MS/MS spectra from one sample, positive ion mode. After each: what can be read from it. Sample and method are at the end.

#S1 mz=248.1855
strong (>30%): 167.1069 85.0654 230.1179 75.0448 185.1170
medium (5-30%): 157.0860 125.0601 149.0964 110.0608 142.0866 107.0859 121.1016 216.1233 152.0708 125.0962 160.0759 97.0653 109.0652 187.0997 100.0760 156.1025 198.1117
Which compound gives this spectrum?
C12H26NO4+; most likely C12H22O4 as [M+NH4]+. No structure assigned. Estimated probability 0.83. tR 163 s.
Assigned peaks: 185.1170: C10H17O3+ loss of C2H9NO; 167.1069: C10H15O2+ loss of C2H11NO2; 149.0964: C10H13O+ loss of C2H13NO3; 125.0962: C8H13O+ loss of C4H13NO3; 125.0601: C7H9O2+ loss of C5H17NO2; 121.1016: C9H13+ loss of C3H13NO4; 109.0652: C7H9O+ loss of C5H17NO3; 107.0859: C8H11+ loss of C4H15NO4; 97.0653: C6H9O+ loss of C6H17NO3; 85.0654: C5H9O+ loss of C7H17NO3; 75.0448: C3H7O2+ loss of C9H19NO2

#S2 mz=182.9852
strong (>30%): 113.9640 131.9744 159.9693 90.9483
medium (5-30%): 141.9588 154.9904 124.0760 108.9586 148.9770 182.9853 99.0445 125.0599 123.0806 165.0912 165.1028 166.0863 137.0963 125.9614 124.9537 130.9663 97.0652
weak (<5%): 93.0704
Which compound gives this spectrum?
Reads as iron adduct ion (FeC5H7N2O2+). This scan alone may not settle the call. Estimated probability 0.92. tR 178 s.

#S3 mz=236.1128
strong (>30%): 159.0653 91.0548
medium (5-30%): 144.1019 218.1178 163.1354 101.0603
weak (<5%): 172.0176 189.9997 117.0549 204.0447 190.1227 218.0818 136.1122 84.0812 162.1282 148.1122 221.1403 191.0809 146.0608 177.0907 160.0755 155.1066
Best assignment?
[M+NH4]+ of C9H14O6, probably triacetin, CC(=O)OCC(COC(C)=O)OC(C)=O. Estimated probability 0.86. tR 179 s.
Candidates for C9H14O6 [M+NH4]+, with the chance of each: triacetin, CC(=O)OCC(COC(C)=O)OC(C)=O, p=0.86; 1,1-diacetyloxypropan-2-yl acetate, CC(=O)OC(C)C(OC(C)=O)OC(C)=O, p=0.04; none of these, p=0.10
Assigned peaks: 159.0653: C7H11O4+ loss of C2H7NO2; 101.0603: C5H9O2+ loss of C4H9NO4; 91.0548: C7H7+ loss of C2H11NO6

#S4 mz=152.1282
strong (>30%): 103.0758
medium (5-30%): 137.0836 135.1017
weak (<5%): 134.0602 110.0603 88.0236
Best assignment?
[M+NH4]+ of C6H14O3, probably Diglyme, COCCOCCOC. Estimated probability 0.79. tR 153 s.
Candidates for C6H14O3 [M+NH4]+, with the chance of each: Diglyme, COCCOCCOC, p=0.79; none of these, p=0.21
Assigned peaks: 135.1017: C6H15O3+ loss of NH3; 103.0758: C5H11O2+ loss of CH7NO

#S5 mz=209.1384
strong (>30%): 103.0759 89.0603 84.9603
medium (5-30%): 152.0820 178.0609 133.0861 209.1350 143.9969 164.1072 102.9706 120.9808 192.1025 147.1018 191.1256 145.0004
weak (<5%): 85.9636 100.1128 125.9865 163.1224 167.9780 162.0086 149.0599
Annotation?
[M+H]+ of C9H20O5, probably COCCOCCOCCOCCO. Likely class: Organooxygen compounds. Estimated probability 0.70. tR 167 s.
Candidates for C9H20O5 [M+H]+, with the chance of each: COCCOCCOCCOCCO, p=0.70; none of these, p=0.30
Assigned peaks: 147.1018: C7H15O3+ from *CCOCCOCCOC; 133.0861: C6H13O3+ loss of C3H8O2; 103.0759: C5H11O2+ from *CCOCCOC; 89.0603: C4H9O2+ loss of C5H12O3

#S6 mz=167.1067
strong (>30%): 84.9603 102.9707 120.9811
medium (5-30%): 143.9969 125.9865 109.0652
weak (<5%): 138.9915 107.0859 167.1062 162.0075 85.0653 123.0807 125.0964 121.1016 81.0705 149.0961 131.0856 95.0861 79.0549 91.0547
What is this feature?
Best ion formula, uncertain: C10H15O2+. Some main peaks are unassigned, so the spectrum may be mixed. tR 168 s.

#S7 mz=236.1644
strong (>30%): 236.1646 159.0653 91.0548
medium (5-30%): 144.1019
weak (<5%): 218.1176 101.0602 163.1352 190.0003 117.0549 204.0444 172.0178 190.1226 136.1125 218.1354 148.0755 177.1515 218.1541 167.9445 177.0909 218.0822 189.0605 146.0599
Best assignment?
The ion is C14H22NO2+. This scan alone may not settle the call. tR 178 s.

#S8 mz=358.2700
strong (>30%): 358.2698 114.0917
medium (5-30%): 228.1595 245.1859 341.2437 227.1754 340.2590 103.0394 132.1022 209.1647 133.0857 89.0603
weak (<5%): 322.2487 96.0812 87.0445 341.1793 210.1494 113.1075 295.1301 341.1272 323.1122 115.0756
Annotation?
[M+H]+ of C18H35N3O4; best candidate, uncertain: 6-[6-(6-aminohexanoylamino)hexanoylamino]hexanoic acid, NCCCCCC(=O)NCCCCCC(=O)NCCCCCC(=O)O. Estimated probability 0.70. tR 195 s.
Candidates for C18H35N3O4 [M+H]+, with the chance of each: 6-[6-(6-aminohexanoylamino)hexanoylamino]hexanoic acid, NCCCCCC(=O)NCCCCCC(=O)NCCCCCC(=O)O, p=0.70; none of these, p=0.30
Assigned peaks: 358.2698: C18H36N3O4+ precursor; 341.2437: C18H33N2O4+ loss of NH3; 322.2487: C18H32N3O2+ loss of 2 H2O; 245.1859: C12H25N2O3+ loss of C6H11NO; 228.1595: C12H22NO3+ loss of C6H14N2O; 227.1754: C12H23N2O2+ loss of C6H13NO2; 210.1494: C12H20NO2+ loss of C6H16N2O2; 209.1647: C12H21N2O+ loss of C6H15NO3; 132.1022: C6H14NO2+; 114.0917: C6H12NO+; 113.1075: C6H13N2+; 103.0394: C4H7O3+; 96.0812: C6H10N+; 87.0445: C4H7O2+

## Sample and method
Source given for the study: environmental samples
Acquired on: Q Exactive
Run details: method: acidic mobile phase; setting: surface seawater, pier; material: seawater dissolved organic matter
Dataset: 2D-DOM I
